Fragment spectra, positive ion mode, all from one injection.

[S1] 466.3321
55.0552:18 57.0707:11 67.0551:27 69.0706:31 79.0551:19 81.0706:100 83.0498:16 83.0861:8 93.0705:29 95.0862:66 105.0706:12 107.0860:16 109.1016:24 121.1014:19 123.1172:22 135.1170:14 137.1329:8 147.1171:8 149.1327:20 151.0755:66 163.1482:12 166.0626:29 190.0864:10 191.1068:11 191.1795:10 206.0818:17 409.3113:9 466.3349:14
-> Ion formula probably C30H44NO3+. (p = 0.78). CE 27.5.
Peaks:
m/z 466.3349 C30H44NO3+ (precursor)
m/z 409.3113 C28H41O2+ loss of C2H3NO
m/z 206.0818 C11H12NO3+
m/z 191.1795 C14H23+
m/z 191.1068 C12H15O2+
m/z 190.0864 C11H12NO2+
m/z 166.0626 C9H10O3+•
m/z 163.1482 C12H19+
m/z 151.0755 C9H11O2+
m/z 149.1327 C11H17+
m/z 147.1171 C11H15+
m/z 137.1329 C10H17+
m/z 135.1170 C10H15+
m/z 123.1172 C9H15+
m/z 121.1014 C9H13+
m/z 109.1016 C8H13+
m/z 107.0860 C8H11+
m/z 105.0706 C8H9+
m/z 95.0862 C7H11+
m/z 93.0705 C7H9+
m/z 83.0861 C6H11+
m/z 83.0498 C5H7O+
m/z 81.0706 C6H9+
m/z 79.0551 C6H7+
m/z 69.0706 C5H9+
m/z 67.0551 C5H7+
m/z 57.0707 C4H9+
m/z 55.0552 C4H7+

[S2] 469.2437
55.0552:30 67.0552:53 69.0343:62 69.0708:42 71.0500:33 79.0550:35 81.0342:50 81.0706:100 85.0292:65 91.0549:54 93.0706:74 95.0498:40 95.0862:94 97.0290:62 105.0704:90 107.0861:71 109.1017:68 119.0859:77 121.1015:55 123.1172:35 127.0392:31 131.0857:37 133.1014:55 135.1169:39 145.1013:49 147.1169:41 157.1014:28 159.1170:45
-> Ion formula probably C24H37O9+. (p = 0.81). CE 27.5.
Peaks:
m/z 159.1170 C12H15+
m/z 157.1014 C12H13+
m/z 147.1169 C11H15+
m/z 145.1013 C11H13+
m/z 135.1169 C10H15+
m/z 133.1014 C10H13+
m/z 131.0857 C10H11+
m/z 127.0392 C6H7O3+
m/z 123.1172 C9H15+
m/z 121.1015 C9H13+
m/z 119.0859 C9H11+
m/z 109.1017 C8H13+
m/z 107.0861 C8H11+
m/z 105.0704 C8H9+
m/z 97.0290 C5H5O2+
m/z 95.0862 C7H11+
m/z 95.0498 C6H7O+
m/z 93.0706 C7H9+
m/z 91.0549 C7H7+
m/z 85.0292 C4H5O2+
m/z 81.0706 C6H9+
m/z 81.0342 C5H5O+
m/z 79.0550 C6H7+
m/z 71.0500 C4H7O+
m/z 69.0708 C5H9+
m/z 69.0343 C4H5O+
m/z 67.0552 C5H7+
m/z 55.0552 C4H7+

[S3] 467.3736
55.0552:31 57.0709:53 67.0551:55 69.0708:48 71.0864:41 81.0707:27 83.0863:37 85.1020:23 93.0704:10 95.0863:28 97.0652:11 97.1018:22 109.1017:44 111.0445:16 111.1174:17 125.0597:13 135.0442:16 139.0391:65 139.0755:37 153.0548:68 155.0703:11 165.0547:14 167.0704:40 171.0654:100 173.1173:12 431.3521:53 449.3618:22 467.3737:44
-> Likely formula C28H50O5 ([M+H]+, ion C28H51O5+). (p = 0.82). CE 27.5.
Peaks:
m/z 467.3737 C28H51O5+ (precursor)
m/z 431.3521 C28H47O3+ loss of 2 H2O
m/z 173.1173 C9H17O3+
m/z 171.0654 C8H11O4+
m/z 167.0704 C9H11O3+
m/z 165.0547 C9H9O3+
m/z 155.0703 C8H11O3+
m/z 153.0548 C8H9O3+
m/z 139.0755 C8H11O2+
m/z 139.0391 C7H7O3+
m/z 135.0442 C8H7O2+
m/z 125.0597 C7H9O2+
m/z 111.1174 C8H15+
m/z 111.0445 C6H7O2+
m/z 109.1017 C8H13+
m/z 97.1018 C7H13+
m/z 97.0652 C6H9O+
m/z 95.0863 C7H11+
m/z 93.0704 C7H9+
m/z 85.1020 C6H13+
m/z 83.0863 C6H11+
m/z 81.0707 C6H9+
m/z 71.0864 C5H11+
m/z 69.0708 C5H9+
m/z 67.0551 C5H7+
m/z 57.0709 C4H9+
m/z 55.0552 C4H7+

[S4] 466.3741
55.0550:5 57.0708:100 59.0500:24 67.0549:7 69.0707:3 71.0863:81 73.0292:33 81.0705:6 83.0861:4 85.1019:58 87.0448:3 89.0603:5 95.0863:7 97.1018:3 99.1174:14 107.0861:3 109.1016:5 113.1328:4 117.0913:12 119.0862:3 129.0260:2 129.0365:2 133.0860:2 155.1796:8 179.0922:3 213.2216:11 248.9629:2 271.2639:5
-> Likely formula C24H48O7 ([M+NH4]+, ion C24H52NO7+). (p = 0.79). CE 27.5.
Peaks:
m/z 271.2639 C17H35O2+
m/z 213.2216 C14H29O+
m/z 155.1796 C11H23+
m/z 117.0913 C6H13O2+
m/z 109.1016 C8H13+
m/z 99.1174 C7H15+
m/z 95.0863 C7H11+
m/z 85.1019 C6H13+
m/z 81.0705 C6H9+
m/z 73.0292 C3H5O2+
m/z 71.0863 C5H11+
m/z 67.0549 C5H7+
m/z 59.0500 C3H7O+
m/z 57.0708 C4H9+
m/z 55.0550 C4H7+

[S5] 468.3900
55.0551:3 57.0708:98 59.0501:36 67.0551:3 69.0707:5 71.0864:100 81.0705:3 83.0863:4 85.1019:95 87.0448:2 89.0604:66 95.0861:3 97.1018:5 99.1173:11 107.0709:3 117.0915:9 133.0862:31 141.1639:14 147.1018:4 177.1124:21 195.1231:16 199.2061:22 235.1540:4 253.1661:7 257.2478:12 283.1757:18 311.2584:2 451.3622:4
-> Tentatively Hexaethylene glycol monododecyl ether, CCCCCCCCCCCCOCCOCCOCCOCCOCCOCCO or a related isomer (C24H50O7, [M+NH4]+). Likely class: Organooxygen compounds. (p = 0.54). CE 27.5.
Candidates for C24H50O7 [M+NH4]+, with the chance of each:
Hexaethylene glycol monododecyl ether, CCCCCCCCCCCCOCCOCCOCCOCCOCCOCCO (0.54)
something else (0.46)
Peaks:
m/z 283.1757 C12H27O7+
m/z 257.2478 C16H33O2+
m/z 253.1661 C11H25O6+
m/z 199.2061 C13H27O+
m/z 195.1231 C8H19O5+
m/z 141.1639 C10H21+
m/z 117.0915 C6H13O2+
m/z 99.1173 C7H15+
m/z 97.1018 C7H13+
m/z 85.1019 C6H13+
m/z 71.0864 C5H11+
m/z 69.0707 C5H9+
m/z 59.0501 C3H7O+
m/z 57.0708 C4H9+

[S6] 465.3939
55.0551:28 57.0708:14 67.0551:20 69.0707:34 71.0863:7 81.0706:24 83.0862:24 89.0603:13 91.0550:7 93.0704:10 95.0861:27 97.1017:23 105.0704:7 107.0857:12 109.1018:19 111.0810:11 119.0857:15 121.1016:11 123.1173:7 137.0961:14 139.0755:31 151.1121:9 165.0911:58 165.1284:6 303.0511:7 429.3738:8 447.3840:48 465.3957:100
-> Likely formula C29H52O4 ([M+H]+, ion C29H53O4+). (p = 0.76). CE 27.5.
Candidates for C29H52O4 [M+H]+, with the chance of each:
CC1=C(C)C(O)(C(C)O)C2(CCC(C)(CCCC(C)CCCC(C)CCCC(C)C)O2)C1=O (in silico) (0.11)
something else (0.89)
Peaks:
m/z 465.3957 C29H53O4+ (precursor)
m/z 447.3840 C29H51O3+ loss of H2O
m/z 429.3738 C29H49O2+ loss of 2 H2O
m/z 165.1284 C11H17O+
m/z 165.0911 C10H13O2+
m/z 151.1121 C10H15O+
m/z 139.0755 C8H11O2+
m/z 137.0961 C9H13O+
m/z 123.1173 C9H15+
m/z 121.1016 C9H13+
m/z 119.0857 C9H11+
m/z 111.0810 C7H11O+
m/z 109.1018 C8H13+
m/z 107.0857 C8H11+
m/z 105.0704 C8H9+
m/z 97.1017 C7H13+
m/z 95.0861 C7H11+
m/z 93.0704 C7H9+
m/z 91.0550 C7H7+
m/z 83.0862 C6H11+
m/z 81.0706 C6H9+
m/z 71.0863 C5H11+
m/z 69.0707 C5H9+
m/z 67.0551 C5H7+
m/z 57.0708 C4H9+
m/z 55.0551 C4H7+

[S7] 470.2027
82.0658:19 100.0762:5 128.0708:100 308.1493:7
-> Candidate ion formulas, none certain: C22H32NO10+ (88% of fragment height). Low-mass fragments fit 128.0708 C6H10NO2+, 82.0658 C5H8N+. CE 27.5.

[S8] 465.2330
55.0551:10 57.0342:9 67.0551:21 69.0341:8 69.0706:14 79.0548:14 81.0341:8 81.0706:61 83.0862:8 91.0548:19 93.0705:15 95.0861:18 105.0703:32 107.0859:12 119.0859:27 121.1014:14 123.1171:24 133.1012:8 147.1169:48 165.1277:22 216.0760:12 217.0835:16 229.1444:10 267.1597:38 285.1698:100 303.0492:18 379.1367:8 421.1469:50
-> Likely formula C21H36O11 ([M+H]+, ion C21H37O11+). (p = 0.89). CE 27.5.
Peaks:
m/z 285.1698 C15H25O5+
m/z 267.1597 C15H23O4+
m/z 229.1444 C12H21O4+
m/z 165.1277 C11H17O+
m/z 147.1169 C11H15+
m/z 133.1012 C10H13+
m/z 123.1171 C9H15+
m/z 121.1014 C9H13+
m/z 119.0859 C9H11+
m/z 107.0859 C8H11+
m/z 105.0703 C8H9+
m/z 95.0861 C7H11+
m/z 93.0705 C7H9+
m/z 91.0548 C7H7+
m/z 83.0862 C6H11+
m/z 81.0706 C6H9+
m/z 81.0341 C5H5O+
m/z 79.0548 C6H7+
m/z 69.0706 C5H9+
m/z 69.0341 C4H5O+
m/z 67.0551 C5H7+
m/z 57.0342 C3H5O+
m/z 55.0551 C4H7+

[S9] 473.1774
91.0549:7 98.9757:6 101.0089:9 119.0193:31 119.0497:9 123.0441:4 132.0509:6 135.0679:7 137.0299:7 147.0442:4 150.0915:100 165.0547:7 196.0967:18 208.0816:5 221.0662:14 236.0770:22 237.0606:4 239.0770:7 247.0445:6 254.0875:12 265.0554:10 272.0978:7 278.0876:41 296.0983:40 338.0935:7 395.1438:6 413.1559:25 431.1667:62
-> Candidate ion formulas, none certain: C20H29N2O11+ (79% of fragment height). Low-mass fragments fit 150.0915 C9H12NO+, 91.0549 C7H7+. CE 27.5.

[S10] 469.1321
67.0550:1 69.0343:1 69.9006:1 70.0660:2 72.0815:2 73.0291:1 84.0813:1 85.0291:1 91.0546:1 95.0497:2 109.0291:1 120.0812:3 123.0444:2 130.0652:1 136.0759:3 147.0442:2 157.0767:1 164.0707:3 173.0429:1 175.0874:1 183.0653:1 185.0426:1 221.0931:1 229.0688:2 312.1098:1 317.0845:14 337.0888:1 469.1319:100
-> Low-mass fragments fit 157.0767 C10H9N2+, 136.0759 C8H10NO+, 130.0652 C9H8N+, 123.0444 C7H7O2+, 120.0812 C8H10N+, 109.0291 C6H5O2+, 95.0497 C6H7O+, 91.0546 C7H7+, 85.0291 C4H5O2+, 84.0813 C5H10N+. Often a marker: 136.0759 (tyrosine immonium), 120.0812 (phenylalanine immonium); isomers are possible. CE 27.5.

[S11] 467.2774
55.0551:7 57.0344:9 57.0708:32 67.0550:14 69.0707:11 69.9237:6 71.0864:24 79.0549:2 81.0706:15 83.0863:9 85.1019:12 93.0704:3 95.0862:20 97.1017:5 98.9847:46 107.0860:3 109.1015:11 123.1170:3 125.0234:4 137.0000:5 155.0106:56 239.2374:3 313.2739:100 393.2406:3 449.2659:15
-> Ion formula probably C22H44O8P+. Likely class: Glycerophospholipids. (p = 0.68). CE 27.5.
Peaks:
m/z 313.2739 C19H37O3+
m/z 155.0106 C3H8O5P+
m/z 137.0000 C3H6O4P+
m/z 109.1015 C8H13+
m/z 98.9847 H4O4P+
m/z 97.1017 C7H13+
m/z 95.0862 C7H11+
m/z 85.1019 C6H13+
m/z 83.0863 C6H11+
m/z 81.0706 C6H9+
m/z 71.0864 C5H11+
m/z 69.0707 C5H9+
m/z 67.0550 C5H7+
m/z 57.0708 C4H9+
m/z 57.0344 C3H5O+
m/z 55.0551 C4H7+

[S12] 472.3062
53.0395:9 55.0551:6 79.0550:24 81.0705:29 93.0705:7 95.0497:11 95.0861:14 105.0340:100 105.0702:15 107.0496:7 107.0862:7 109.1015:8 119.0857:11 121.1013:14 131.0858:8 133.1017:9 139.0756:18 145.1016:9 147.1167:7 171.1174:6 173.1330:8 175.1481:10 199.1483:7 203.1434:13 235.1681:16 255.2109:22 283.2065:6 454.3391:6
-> Ion formula probably C28H42NO5+. (p = 0.61). CE 27.5.
Peaks:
m/z 283.2065 C20H27O+
m/z 255.2109 C19H27+
m/z 203.1434 C14H19O+
m/z 199.1483 C15H19+
m/z 175.1481 C13H19+
m/z 173.1330 C13H17+
m/z 171.1174 C13H15+
m/z 147.1167 C11H15+
m/z 145.1016 C11H13+
m/z 139.0756 C8H11O2+
m/z 133.1017 C10H13+
m/z 131.0858 C10H11+
m/z 121.1013 C9H13+
m/z 119.0857 C9H11+
m/z 109.1015 C8H13+
m/z 107.0862 C8H11+
m/z 107.0496 C7H7O+
m/z 105.0702 C8H9+
m/z 105.0340 C7H5O+
m/z 95.0861 C7H11+
m/z 95.0497 C6H7O+
m/z 93.0705 C7H9+
m/z 81.0705 C6H9+
m/z 79.0550 C6H7+
m/z 55.0551 C4H7+
m/z 53.0395 C4H5+

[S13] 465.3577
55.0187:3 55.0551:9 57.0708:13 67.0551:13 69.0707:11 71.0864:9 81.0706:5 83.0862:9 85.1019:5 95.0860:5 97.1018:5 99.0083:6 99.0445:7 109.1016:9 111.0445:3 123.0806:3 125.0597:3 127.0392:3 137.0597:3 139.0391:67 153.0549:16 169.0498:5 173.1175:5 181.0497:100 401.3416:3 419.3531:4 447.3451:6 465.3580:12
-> Likely formula C28H48O5 ([M+H]+, ion C28H49O5+). (p = 0.80). CE 27.5.
Peaks:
m/z 465.3580 C28H49O5+ (precursor)
m/z 419.3531 C27H47O3+ loss of CH2O2
m/z 181.0497 C9H9O4+
m/z 173.1175 C9H17O3+
m/z 169.0498 C8H9O4+
m/z 153.0549 C8H9O3+
m/z 139.0391 C7H7O3+
m/z 109.1016 C8H13+
m/z 99.0445 C5H7O2+
m/z 99.0083 C4H3O3+
m/z 97.1018 C7H13+
m/z 95.0860 C7H11+
m/z 85.1019 C6H13+
m/z 83.0862 C6H11+
m/z 81.0706 C6H9+
m/z 71.0864 C5H11+
m/z 69.0707 C5H9+
m/z 67.0551 C5H7+
m/z 57.0708 C4H9+
m/z 55.0551 C4H7+

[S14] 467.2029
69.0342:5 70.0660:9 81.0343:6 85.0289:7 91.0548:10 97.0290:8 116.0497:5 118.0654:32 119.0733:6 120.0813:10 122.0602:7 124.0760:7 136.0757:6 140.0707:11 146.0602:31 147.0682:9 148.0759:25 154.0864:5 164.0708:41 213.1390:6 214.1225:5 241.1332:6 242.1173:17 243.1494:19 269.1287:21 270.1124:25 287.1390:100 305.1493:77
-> Ion formula probably C22H31N2O9+. (p = 0.77). CE 27.5.
Peaks:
m/z 287.1390 C16H19N2O3+
m/z 270.1124 C16H16NO3+
m/z 269.1287 C16H17N2O2+
m/z 243.1494 C15H19N2O+
m/z 242.1173 C15H16NO2+
m/z 241.1332 C15H17N2O+
m/z 214.1225 C14H16NO+
m/z 213.1390 C14H17N2+
m/z 164.0708 C9H10NO2+
m/z 154.0864 C8H12NO2+
m/z 148.0759 C9H10NO+
m/z 146.0602 C9H8NO+
m/z 140.0707 C7H10NO2+
m/z 136.0757 C8H10NO+
m/z 124.0760 C7H10NO+
m/z 122.0602 C7H8NO+
m/z 120.0813 C8H10N+
m/z 118.0654 C8H8N+
m/z 116.0497 C8H6N+
m/z 97.0290 C5H5O2+
m/z 91.0548 C7H7+
m/z 85.0289 C4H5O2+
m/z 81.0343 C5H5O+
m/z 70.0660 C4H8N+
m/z 69.0342 C4H5O+

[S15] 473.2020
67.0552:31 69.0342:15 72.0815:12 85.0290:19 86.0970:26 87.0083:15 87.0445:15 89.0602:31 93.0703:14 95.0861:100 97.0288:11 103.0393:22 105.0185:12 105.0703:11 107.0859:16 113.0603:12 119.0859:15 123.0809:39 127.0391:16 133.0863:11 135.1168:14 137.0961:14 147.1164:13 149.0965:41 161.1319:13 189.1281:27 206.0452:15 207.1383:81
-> Precursor loses C12H20O10 to 149.0965. Low-mass fragments fit 149.0965 C10H13O+, 137.0961 C9H13O+, 135.1168 C10H15+, 133.0863 C6H13O3+, 127.0391 C6H7O3+, 123.0809 C8H11O+, 119.0859 C9H11+, 113.0603 C6H9O2+, 107.0859 C8H11+, 105.0703 C8H9+, 105.0185 C3H5O4+, 103.0393 C4H7O3+, 97.0288 C5H5O2+, 95.0861 C7H11+, 93.0703 C7H9+, 89.0602 C4H9O2+, 87.0445 C4H7O2+, 87.0083 C3H3O3+, 86.0970 C5H12N+, 85.0290 C4H5O2+. Often a marker: 89.0602 (polyethylene glycol unit), 86.0970 (leucine or isoleucine immonium); isomers are possible. CE 27.5.

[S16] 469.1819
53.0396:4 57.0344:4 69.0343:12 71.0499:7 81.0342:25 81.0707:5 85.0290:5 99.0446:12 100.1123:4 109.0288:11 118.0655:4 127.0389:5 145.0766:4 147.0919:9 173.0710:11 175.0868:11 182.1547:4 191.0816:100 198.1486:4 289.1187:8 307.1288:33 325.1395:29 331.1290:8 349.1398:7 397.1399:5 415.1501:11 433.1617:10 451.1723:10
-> Ion formula probably C21H29N2O10+. (p = 0.85). CE 27.5.
Peaks:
m/z 451.1723 C21H27N2O9+ loss of H2O
m/z 433.1617 C21H25N2O8+ loss of 2 H2O
m/z 415.1501 C21H23N2O7+ loss of 3 H2O
m/z 397.1399 C21H21N2O6+ loss of H8O4
m/z 349.1398 C17H21N2O6+
m/z 331.1290 C17H19N2O5+
m/z 325.1395 C15H21N2O6+
m/z 307.1288 C15H19N2O5+
m/z 289.1187 C15H17N2O4+
m/z 191.0816 C10H11N2O2+
m/z 182.1547 C11H20NO+
m/z 175.0868 C10H11N2O+
m/z 173.0710 C10H9N2O+
m/z 147.0919 C9H11N2+
m/z 145.0766 C9H9N2+
m/z 127.0389 C6H7O3+
m/z 109.0288 C6H5O2+
m/z 100.1123 C6H14N+
m/z 99.0446 C5H7O2+
m/z 85.0290 C4H5O2+
m/z 81.0707 C6H9+
m/z 81.0342 C5H5O+
m/z 71.0499 C4H7O+
m/z 69.0343 C4H5O+

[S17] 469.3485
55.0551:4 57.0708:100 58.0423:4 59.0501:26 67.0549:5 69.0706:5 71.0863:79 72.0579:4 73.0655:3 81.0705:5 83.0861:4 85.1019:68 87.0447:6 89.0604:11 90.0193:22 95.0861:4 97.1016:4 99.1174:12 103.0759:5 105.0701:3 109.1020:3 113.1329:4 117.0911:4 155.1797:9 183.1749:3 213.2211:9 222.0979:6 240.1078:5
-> Low-mass fragments fit 155.1797 C11H23+, 99.1174 C7H15+, 89.0604 C4H9O2+, 87.0447 C4H7O2+. CE 27.5.

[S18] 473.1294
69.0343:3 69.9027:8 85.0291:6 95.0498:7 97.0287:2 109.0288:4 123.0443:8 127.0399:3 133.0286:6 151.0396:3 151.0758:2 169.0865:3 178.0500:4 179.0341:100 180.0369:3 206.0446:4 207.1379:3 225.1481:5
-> Tentatively O=c1ccc2cc(OC3OC(COC4OCC(O)(CO)C4O)C(O)C(O)C3O)c(O)cc2o1 or a related isomer (C20H24O13, [M+H]+). Likely class: Coumarins and derivatives. (p = 0.52). CE 27.5.
Candidates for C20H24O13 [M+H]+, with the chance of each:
O=c1ccc2cc(OC3OC(COC4OCC(O)(CO)C4O)C(O)C(O)C3O)c(O)cc2o1 (0.09)
O=c1ccc2cc(O)c(OC3OC(COC4OCC(O)(CO)C4O)C(O)C(O)C3O)cc2o1 (0.05)
something else (0.86)
Peaks:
m/z 179.0341 C9H7O4+
m/z 133.0286 C8H5O2+
m/z 123.0443 C7H7O2+
m/z 95.0498 C6H7O+
m/z 85.0291 C4H5O2+

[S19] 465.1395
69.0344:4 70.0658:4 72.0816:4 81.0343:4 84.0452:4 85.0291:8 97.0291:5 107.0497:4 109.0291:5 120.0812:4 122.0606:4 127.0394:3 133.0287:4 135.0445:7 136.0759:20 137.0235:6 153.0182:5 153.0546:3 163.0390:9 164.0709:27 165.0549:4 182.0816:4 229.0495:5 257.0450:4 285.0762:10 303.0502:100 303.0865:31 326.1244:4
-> Likely formula C22H24O11 ([M+H]+, ion C22H25O11+). (p = 0.80). CE 27.5.
Peaks:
m/z 303.0865 C16H15O6+
m/z 303.0502 C15H11O7+
m/z 285.0762 C16H13O5+
m/z 257.0450 C14H9O5+
m/z 229.0495 C13H9O4+
m/z 165.0549 C9H9O3+
m/z 163.0390 C9H7O3+
m/z 153.0182 C7H5O4+
m/z 137.0235 C7H5O3+
m/z 135.0445 C8H7O2+
m/z 133.0287 C8H5O2+
m/z 109.0291 C6H5O2+
m/z 97.0291 C5H5O2+
m/z 85.0291 C4H5O2+
m/z 81.0343 C5H5O+
m/z 69.0344 C4H5O+

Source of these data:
Study organism: Pterocarpus macrocarpus
Mass spectrometer: Q Exactive
Title: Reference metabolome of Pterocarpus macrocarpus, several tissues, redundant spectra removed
